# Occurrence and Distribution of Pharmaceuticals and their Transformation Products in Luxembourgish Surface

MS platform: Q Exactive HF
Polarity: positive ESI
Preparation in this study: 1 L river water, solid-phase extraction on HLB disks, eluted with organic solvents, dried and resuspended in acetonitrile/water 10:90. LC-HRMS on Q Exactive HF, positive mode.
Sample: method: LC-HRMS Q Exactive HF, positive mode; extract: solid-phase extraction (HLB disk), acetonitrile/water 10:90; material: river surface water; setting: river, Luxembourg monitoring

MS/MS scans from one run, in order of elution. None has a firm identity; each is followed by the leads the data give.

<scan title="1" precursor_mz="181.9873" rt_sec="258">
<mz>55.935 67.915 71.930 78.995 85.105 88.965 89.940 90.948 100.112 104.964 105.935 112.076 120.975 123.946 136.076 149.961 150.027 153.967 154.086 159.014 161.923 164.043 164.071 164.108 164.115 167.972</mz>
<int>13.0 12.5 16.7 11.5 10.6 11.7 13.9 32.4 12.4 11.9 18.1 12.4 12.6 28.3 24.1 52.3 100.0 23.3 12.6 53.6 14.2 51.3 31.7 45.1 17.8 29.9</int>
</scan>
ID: Likely inorganic or metal-containing ion. Estimated probability 0.80.

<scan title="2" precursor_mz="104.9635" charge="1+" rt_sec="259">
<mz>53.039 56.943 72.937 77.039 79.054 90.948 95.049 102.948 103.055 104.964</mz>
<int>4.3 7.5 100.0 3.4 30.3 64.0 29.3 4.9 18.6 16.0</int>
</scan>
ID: Probably not a sample metabolite as such: iron adduct ion, FeCH5O2+. Estimated probability 0.97.

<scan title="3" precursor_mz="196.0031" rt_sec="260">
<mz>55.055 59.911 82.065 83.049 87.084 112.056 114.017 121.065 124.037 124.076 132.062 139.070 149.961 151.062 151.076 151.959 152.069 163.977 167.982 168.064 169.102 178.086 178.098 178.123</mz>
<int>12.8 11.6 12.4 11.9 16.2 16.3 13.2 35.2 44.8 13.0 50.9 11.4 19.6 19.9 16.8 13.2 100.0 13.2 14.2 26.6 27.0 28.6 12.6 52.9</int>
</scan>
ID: Probably not a sample metabolite as such: iron adduct ion, FeC4H12O5+. A better scan would help confirm this. Estimated probability 0.95.

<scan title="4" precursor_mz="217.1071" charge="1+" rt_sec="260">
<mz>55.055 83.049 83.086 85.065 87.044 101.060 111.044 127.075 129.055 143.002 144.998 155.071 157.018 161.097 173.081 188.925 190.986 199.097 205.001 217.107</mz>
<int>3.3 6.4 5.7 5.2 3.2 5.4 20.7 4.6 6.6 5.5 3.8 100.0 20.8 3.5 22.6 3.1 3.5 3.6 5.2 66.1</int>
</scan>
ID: Ion C10H17O5+, likely [M+H]+ of C10H16O5; structure open. Estimated probability 0.81.
Peak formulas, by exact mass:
- 83.049 C5H7O+
- 83.086 C6H11+
- 85.065 C5H9O+
- 101.060 C5H9O2+
- 111.044 C6H7O2+
- 127.075 C7H11O2+ loss of C3H6O3
- 129.055 C6H9O3+ loss of C4H8O2
- 155.071 C8H11O3+ loss of C2H6O2
- 173.081 C8H13O4+ loss of C2H4O
- 217.107 precursor
Chance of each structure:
- Lactone G (AA-DEG), O=C1CCCCC(=O)OCCOCCO1 as [M+H]+ (21%)
- bis(2-hydroxyethyl) hexanedioate, O=C(CCCCC(=O)OCCO)OCCO as [M+H-H2O]+ (6%)
- other (73%)

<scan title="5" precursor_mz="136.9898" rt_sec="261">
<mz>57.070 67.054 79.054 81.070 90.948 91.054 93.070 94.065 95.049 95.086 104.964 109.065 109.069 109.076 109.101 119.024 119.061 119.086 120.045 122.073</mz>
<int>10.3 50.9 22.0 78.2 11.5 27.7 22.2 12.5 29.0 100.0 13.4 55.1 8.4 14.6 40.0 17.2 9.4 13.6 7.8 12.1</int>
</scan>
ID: Losses from the precursor: CH4O to 104.964, C2H6O to 90.948. Formula: undetermined. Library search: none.

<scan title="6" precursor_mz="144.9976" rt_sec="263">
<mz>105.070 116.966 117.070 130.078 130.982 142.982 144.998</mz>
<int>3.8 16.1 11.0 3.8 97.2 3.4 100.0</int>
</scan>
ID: Likely inorganic or metal-containing ion. Estimated probability 0.80.

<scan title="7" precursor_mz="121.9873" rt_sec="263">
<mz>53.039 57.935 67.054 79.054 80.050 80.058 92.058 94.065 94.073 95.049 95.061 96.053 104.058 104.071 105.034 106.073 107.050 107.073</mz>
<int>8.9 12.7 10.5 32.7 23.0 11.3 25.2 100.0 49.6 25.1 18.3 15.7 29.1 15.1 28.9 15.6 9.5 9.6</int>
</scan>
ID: Formula: undetermined. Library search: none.

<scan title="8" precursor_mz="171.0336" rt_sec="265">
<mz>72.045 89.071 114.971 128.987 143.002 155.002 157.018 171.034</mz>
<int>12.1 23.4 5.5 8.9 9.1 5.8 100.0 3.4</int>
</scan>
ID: Probably not a sample metabolite as such: calcium adduct ion, CaC7H10NNa+. Estimated probability 0.72.
